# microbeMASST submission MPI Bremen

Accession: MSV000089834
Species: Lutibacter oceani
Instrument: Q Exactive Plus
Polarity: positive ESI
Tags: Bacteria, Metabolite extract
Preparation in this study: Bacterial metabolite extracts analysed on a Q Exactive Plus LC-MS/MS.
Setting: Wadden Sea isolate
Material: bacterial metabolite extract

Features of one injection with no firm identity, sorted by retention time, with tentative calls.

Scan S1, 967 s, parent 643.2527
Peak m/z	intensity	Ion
92.1230	5
123.1173	7	C9H15+
132.0333	5
195.0621	13	C8H12NaO4+
213.0729	9	C8H14NaO5+
216.1217	41
259.0887	5
281.0981	89	C12H18NaO6+
299.1088	34	C12H20NaO7+
367.1351	100	C16H24NaO8+
385.1453	55	C16H26NaO9+
453.1714	72	C20H30NaO10+ (loss of C8H14O5)
471.1825	31	C20H32NaO11+ (loss of C8H12O4)
539.2084	42	C24H36NaO12+ (loss of C4H8O3)
557.2175	35	C24H38NaO13+ (loss of C4H6O2)
615.8057	6
643.2541	98	C28H44NaO15+ (precursor)
ID: [M+Na]+ of C28H44O15, probably CC(O)CC(=O)OC(C)CC(=O)OC(C)CC(=O)OC(C)CC(=O)OC(C)CC(=O)OC(C)CC(=O)OC(C)CC(=O)O. (p = 0.78).
Chance of each structure for C28H44O15 [M+Na]+: CC(O)CC(=O)OC(C)CC(=O)OC(C)CC(=O)OC(C)CC(=O)OC(C)CC(=O)OC(C)CC(=O)OC(C)CC(=O)O: 78%; not listed: 22%

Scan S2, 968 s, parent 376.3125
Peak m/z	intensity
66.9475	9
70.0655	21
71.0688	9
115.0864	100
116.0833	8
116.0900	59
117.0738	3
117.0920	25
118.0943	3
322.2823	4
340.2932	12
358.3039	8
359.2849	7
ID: Losses from the precursor: 2 H2O to 340.2932. Low-mass fragments fit 115.0864 C5H11N2O+, 70.0655 C4H8N+. Commonly read as 70.0655 (proline immonium), though other structures fit. Formula: undetermined. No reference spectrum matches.

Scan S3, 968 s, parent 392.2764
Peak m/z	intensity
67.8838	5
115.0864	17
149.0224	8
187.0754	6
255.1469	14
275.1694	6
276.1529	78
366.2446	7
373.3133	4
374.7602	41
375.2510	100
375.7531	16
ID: Ion formula probably C21H39NNaO4+. Another ion of the same compound would help confirm this.
